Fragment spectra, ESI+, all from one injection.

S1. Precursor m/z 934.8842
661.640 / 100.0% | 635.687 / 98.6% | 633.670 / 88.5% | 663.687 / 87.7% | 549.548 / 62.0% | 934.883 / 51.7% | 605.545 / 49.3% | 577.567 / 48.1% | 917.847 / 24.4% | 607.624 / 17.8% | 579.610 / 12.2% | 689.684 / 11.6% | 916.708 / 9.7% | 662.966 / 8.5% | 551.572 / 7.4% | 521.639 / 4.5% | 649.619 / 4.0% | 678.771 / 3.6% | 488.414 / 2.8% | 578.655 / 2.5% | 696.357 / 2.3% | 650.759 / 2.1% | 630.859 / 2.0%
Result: Best ion formula, uncertain: C59H116NO6+. Retention 29.7 min.

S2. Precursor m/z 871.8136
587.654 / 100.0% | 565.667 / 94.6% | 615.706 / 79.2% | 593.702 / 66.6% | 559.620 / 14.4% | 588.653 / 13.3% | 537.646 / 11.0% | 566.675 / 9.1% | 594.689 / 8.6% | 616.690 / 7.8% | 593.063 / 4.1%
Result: Best ion formula, uncertain: C55H108NaO5+. Another ion of the same compound would help confirm this. Retention 30.0 min.

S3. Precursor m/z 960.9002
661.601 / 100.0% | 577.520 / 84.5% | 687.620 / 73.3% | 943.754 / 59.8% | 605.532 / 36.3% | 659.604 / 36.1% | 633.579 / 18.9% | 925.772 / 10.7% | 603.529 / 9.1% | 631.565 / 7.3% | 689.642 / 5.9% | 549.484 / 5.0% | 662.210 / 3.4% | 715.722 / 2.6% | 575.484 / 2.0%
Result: Composition C61H118NO6+; not identified further. Retention 29.5 min.

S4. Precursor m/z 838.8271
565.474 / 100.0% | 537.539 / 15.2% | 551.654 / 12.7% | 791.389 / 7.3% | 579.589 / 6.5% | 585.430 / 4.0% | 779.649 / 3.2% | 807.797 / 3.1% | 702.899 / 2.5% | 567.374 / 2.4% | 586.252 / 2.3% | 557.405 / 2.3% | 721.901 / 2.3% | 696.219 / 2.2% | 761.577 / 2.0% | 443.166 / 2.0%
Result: Composition C53H108NO5+; not identified further. This scan alone may not settle the call. Much of the strong signal is not assigned to this ion. Retention 29.5 min.

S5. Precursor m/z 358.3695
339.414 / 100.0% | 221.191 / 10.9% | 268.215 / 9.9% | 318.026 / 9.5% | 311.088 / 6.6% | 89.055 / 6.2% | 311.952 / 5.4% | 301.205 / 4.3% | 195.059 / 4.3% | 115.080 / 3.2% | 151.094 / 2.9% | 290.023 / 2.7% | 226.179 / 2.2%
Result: Best ion formula, uncertain: C22H48NO2+. Much of the strong signal is not assigned to this ion. Retention 29.8 min.

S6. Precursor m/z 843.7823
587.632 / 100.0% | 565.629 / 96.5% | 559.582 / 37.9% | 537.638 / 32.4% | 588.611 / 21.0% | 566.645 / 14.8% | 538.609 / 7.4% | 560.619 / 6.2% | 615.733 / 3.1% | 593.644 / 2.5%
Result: Best ion formula, uncertain: C53H104NaO5+. Another ion of the same compound would help confirm this. Retention 29.5 min.

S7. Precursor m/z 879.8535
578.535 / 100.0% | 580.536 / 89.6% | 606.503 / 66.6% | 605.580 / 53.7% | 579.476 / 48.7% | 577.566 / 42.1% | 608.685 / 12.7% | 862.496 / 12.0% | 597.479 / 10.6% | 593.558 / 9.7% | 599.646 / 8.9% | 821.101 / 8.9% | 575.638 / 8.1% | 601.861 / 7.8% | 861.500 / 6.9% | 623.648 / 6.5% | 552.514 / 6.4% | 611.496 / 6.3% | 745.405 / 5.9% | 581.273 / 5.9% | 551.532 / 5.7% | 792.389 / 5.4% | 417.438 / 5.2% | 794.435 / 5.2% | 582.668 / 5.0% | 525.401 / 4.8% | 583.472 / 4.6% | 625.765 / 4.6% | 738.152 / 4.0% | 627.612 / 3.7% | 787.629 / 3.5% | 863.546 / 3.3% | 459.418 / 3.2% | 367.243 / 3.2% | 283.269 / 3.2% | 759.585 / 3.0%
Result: Best ion formula, uncertain: C55H111N2O5+. Another ion of the same compound would help confirm this. Retention 29.5 min.

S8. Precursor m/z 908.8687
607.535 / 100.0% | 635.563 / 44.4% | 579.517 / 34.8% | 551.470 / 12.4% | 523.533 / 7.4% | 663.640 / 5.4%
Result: Composition C57H114NO6+; not identified further. Much of the strong signal is not assigned to this ion. Retention 29.7 min.

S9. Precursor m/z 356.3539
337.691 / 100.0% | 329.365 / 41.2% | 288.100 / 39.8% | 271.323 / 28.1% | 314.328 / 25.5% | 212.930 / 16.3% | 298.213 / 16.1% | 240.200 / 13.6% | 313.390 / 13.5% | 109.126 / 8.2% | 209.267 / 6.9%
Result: Best ion formula, uncertain: C22H46NO2+. Much of the strong signal is not assigned to this ion. Retention 29.8 min.

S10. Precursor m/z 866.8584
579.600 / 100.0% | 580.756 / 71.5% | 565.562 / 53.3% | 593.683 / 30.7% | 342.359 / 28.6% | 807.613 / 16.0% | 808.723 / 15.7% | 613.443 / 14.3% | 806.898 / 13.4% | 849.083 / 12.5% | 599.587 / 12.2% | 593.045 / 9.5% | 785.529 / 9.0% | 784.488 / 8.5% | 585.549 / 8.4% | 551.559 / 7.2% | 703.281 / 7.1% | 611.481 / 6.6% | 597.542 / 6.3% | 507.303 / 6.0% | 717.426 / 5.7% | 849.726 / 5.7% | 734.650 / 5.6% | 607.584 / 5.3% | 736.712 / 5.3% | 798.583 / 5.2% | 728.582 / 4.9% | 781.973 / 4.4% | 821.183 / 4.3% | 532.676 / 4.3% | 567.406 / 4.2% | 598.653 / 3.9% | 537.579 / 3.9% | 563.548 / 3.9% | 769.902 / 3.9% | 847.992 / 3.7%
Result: Best ion formula, uncertain: C55H112NO5+. This scan alone may not settle the call. Retention 30.0 min.

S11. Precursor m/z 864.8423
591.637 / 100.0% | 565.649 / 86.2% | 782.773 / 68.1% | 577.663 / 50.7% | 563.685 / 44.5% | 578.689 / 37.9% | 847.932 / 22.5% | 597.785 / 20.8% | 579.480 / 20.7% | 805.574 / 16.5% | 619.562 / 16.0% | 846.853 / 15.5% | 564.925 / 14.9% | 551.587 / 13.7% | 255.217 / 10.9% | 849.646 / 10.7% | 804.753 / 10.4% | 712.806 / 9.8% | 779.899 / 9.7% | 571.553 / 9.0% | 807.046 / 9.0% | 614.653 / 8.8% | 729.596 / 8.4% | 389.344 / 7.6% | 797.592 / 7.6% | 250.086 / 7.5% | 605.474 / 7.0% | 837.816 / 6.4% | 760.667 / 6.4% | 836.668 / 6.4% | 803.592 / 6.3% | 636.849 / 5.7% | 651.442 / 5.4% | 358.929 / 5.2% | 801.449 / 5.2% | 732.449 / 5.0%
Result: Best ion formula, uncertain: C55H110NO5+. Retention 29.6 min.

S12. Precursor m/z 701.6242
333.278 / 100.0% = C20H38NaO2+ | 701.624 / 81.0% = precursor | 369.353 / 27.0% = C27H45+ | 161.133 / 8.1% = C12H17+ | 147.118 / 7.1% = C11H15+ | 95.086 / 5.0% = C7H11+ | 149.133 / 4.5% = C11H17+ | 135.117 / 4.4% = C10H15+ | 109.102 / 4.1% = C8H13+ | 175.149 / 4.0% | 243.213 / 2.7% | 121.102 / 2.6% | 215.181 / 2.5% | 123.118 / 2.1% | 201.165 / 2.1%
Result: Tentatively the lipid CE 20:1 (C47H82O2, [M+Na]+). Retention 29.7 min.

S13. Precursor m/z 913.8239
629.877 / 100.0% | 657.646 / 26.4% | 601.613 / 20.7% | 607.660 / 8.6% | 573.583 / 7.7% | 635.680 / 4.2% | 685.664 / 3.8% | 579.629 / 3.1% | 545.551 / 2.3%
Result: Composition C57H110NaO6+; not identified further. This scan alone may not settle the call. Retention 29.7 min.

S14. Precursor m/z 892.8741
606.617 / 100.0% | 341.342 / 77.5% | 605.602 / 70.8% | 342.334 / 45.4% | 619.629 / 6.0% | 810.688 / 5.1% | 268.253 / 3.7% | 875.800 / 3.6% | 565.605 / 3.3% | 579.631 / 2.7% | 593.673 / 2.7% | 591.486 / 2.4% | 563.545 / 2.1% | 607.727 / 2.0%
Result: Best ion formula, uncertain: C57H114NO5+. Retention 29.9 min.

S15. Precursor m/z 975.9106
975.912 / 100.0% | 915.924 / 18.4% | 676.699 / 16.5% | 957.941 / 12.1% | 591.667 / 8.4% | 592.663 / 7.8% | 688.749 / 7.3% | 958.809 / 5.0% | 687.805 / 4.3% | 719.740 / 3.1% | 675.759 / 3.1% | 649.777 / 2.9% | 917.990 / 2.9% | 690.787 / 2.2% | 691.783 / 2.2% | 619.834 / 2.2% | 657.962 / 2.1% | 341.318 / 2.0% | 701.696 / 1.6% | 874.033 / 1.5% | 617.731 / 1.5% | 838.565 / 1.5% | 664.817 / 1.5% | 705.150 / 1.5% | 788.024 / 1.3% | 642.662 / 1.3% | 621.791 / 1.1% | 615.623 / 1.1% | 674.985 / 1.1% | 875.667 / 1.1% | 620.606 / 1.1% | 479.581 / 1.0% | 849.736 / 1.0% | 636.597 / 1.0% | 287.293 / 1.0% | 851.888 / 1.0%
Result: Best ion formula, uncertain: C61H119N2O6+. Another ion of the same compound would help confirm this. Retention 29.6 min.

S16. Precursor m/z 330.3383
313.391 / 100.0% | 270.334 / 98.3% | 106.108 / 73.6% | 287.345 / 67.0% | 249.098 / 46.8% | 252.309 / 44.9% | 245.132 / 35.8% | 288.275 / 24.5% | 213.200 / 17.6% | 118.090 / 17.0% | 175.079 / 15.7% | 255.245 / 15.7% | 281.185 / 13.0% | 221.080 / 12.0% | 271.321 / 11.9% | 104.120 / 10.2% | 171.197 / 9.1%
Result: Best ion formula, uncertain: C20H44NO2+. Much of the strong signal is not assigned to this ion. Retention 29.6 min.

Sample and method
Organism: Homo sapiens
Instrument: LTQ Orbitrap Velos
Sample metadata: material: cells; strain: HEK293T; treatment: viral protein NSP7 plasmid; time: 48 h
Dataset: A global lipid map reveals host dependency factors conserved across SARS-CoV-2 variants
